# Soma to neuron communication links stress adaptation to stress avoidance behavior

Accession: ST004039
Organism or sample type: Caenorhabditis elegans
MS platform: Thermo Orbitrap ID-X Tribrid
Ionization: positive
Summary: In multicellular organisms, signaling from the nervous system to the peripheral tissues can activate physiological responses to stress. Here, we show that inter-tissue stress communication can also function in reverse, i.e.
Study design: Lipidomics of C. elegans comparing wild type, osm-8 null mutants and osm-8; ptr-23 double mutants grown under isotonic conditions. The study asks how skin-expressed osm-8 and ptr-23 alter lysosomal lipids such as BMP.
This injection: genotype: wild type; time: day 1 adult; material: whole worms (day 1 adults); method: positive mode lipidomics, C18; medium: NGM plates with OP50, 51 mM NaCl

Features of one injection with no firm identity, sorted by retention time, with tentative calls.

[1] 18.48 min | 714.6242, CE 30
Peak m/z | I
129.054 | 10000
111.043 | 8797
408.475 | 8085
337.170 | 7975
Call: Tentative composition C42H84NO7+.
Annotated peaks: 129.054 C6H9O3+; 111.043 C6H7O2+

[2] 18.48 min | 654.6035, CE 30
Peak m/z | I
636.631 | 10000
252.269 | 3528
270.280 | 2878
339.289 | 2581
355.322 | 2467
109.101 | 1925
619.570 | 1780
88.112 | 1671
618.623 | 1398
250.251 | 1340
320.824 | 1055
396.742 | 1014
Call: The ion is C40H80NO5+.

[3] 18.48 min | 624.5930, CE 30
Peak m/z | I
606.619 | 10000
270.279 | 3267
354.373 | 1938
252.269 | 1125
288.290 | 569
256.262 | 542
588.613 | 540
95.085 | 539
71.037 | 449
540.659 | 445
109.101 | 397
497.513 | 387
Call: Tentative composition C39H78NO4+. Some main peaks are unassigned, so the spectrum may be mixed. The spectrum may be mixed.

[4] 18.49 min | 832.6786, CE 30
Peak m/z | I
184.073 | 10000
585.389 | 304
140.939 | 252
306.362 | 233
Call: Probably PC 39:0, C47H94NO8P, as [M+H]+.
Annotated peaks: 184.073 C5H15NO4P+

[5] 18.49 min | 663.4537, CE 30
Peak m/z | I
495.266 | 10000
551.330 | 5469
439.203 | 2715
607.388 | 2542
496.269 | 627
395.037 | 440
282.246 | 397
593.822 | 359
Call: Likely Tris(2,4-di-tert-butylphenyl)phosphate, CC(C)(C)c1ccc(OP(=O)(Oc2ccc(C(C)(C)C)cc2C(C)(C)C)Oc2ccc(C(C)(C)C)cc2C(C)(C)C)c(C(C)(C)C)c1 (C42H63O4P, [M+H]+). Likely class: Organic phosphoric acids and derivatives.
Possible structures for C42H63O4P [M+H]+ (probability): 0.80 Tris(2,4-di-tert-butylphenyl)phosphate, CC(C)(C)c1ccc(OP(=O)(Oc2ccc(C(C)(C)C)cc2C(C)(C)C)Oc2ccc(C(C)(C)C)cc2C(C)(C)C)c(C(C)(C)C)c1; 0.04 tris(3,5-ditert-butylphenyl) phosphate, CC(C)(C)c1cc(OP(=O)(Oc2cc(C(C)(C)C)cc(C(C)(C)C)c2)Oc2cc(C(C)(C)C)cc(C(C)(C)C)c2)cc(C(C)(C)C)c1; 0.16 something else
Annotated peaks: 607.388 C38H56O4P+ (loss of C4H8); 495.266 C30H40O4P+; 439.203 C26H32O4P+

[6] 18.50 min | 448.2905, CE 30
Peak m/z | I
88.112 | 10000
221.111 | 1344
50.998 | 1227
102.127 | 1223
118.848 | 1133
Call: Fragments with one fitting formula: 102.127 C6H16N+, 88.112 C5H14N+. Formula candidates: C22H42NO8+ (score 0.50, explains 56%).

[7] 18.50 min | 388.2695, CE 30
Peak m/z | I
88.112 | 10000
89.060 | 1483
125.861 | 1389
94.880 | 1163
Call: Tentative composition C20H38NO6+. This scan alone may not settle the call.
Annotated peaks: 89.060 C4H9O2+; 88.112 C5H14N+

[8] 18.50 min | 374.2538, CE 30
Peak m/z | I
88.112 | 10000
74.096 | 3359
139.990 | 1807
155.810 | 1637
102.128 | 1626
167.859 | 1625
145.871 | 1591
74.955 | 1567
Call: Tentative composition C19H36NO6+. This scan alone may not settle the call. The spectrum may be mixed.
Annotated peaks: 102.128 C6H16N+; 88.112 C5H14N+; 74.096 C4H12N+

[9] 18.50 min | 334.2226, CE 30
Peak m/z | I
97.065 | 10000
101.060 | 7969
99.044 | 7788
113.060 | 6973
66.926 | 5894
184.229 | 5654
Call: Tentative composition C16H32NO6+. The spectrum may be mixed.
Annotated peaks: 113.060 C6H9O2+; 101.060 C5H9O2+; 99.044 C5H7O2+; 97.065 C6H9O+

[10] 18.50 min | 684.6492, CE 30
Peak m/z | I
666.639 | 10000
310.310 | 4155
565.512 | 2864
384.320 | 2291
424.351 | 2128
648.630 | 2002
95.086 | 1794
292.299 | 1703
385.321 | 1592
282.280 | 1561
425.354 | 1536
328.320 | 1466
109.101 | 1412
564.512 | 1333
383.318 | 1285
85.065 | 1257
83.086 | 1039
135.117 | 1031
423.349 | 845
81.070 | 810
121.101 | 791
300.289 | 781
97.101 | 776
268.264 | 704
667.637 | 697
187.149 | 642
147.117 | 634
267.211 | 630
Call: Probably Cer 42:0;O4, C42H85NO5, as [M+H]+. The spectrum may be mixed.
Annotated peaks: 666.639 C42H84NO4+ (loss of H2O); 328.320 C20H42NO2+; 310.310 C20H40NO+; 300.289 C18H38NO2+; 292.299 C20H38N+; 187.149 C14H19+; 147.117 C11H15+; 135.117 C10H15+; 121.101 C9H13+; 109.101 C8H13+; 97.101 C7H13+; 95.086 C7H11+; 85.065 C5H9O+; 83.086 C6H11+; 81.070 C6H9+

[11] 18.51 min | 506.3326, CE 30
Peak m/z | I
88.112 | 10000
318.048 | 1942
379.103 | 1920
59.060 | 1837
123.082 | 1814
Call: Fragments with one fitting formula: 88.112 C5H14N+, 59.060 C2H7N2+. The spectrum may be mixed.

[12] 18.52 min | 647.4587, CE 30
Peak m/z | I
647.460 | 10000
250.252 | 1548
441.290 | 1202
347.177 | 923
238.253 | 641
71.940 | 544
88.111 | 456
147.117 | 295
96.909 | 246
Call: Ion C42H64O3P+, likely [M+H]+ of C42H63O3P; structure open.

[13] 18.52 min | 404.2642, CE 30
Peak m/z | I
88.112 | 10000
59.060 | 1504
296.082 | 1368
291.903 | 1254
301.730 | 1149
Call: Tentative composition C20H38NO7+. This scan alone may not settle the call.
Annotated peaks: 88.112 C5H14N+

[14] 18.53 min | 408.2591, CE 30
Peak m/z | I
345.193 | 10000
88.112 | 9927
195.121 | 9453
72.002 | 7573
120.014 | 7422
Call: Tentative composition C19H38NO8+. This scan alone may not settle the call.

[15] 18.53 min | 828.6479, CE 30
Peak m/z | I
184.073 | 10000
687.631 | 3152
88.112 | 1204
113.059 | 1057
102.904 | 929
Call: Tentative composition C47H91NO8P+. Likely class: Glycerophospholipids.
Annotated peaks: 184.073 C5H15NO4P+; 113.059 C6H9O2+; 88.112 C5H14N+

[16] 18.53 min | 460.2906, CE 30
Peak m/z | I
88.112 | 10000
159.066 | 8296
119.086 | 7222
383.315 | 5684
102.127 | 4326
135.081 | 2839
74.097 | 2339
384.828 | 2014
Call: Fragments with one fitting formula: 119.086 C9H11+, 88.112 C5H14N+, 74.097 C4H12N+. The spectrum may be mixed.

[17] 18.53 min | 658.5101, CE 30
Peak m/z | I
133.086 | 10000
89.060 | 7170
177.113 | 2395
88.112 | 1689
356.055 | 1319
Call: Tentative composition C33H72NO11+. Likely class: Organooxygen compounds.
Possible structures for C33H68O11 [M+NH4]+ (probability): 0.16 C13-Alcohol-10-ethoxylate, CCCCCCCCCCCCCOCCOCCOCCOCCOCCOCCOCCOCCOCCOCCO; 0.84 something else
Annotated peaks: 177.113 C8H17O4+; 133.086 C6H13O3+; 89.060 C4H9O2+

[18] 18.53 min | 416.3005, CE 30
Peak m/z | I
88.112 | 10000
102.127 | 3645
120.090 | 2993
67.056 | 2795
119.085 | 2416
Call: Tentative composition C22H42NO6+. This scan alone may not settle the call. The spectrum may be mixed.
Annotated peaks: 119.085 C9H11+; 102.127 C6H16N+; 88.112 C5H14N+

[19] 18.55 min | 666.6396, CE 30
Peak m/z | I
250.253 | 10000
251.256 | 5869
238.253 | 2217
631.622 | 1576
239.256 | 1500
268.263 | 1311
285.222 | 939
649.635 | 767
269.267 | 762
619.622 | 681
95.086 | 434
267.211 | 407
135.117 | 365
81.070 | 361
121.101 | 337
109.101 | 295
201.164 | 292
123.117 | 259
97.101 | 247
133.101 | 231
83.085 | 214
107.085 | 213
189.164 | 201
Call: Ion C42H84NO4+, likely [M+H]+ of C42H83NO4; structure open.
Annotated peaks: 285.222 C20H29O+; 268.263 C17H34NO+; 267.211 C20H27+; 250.253 C17H32N+; 238.253 C16H32N+; 95.086 C7H11+
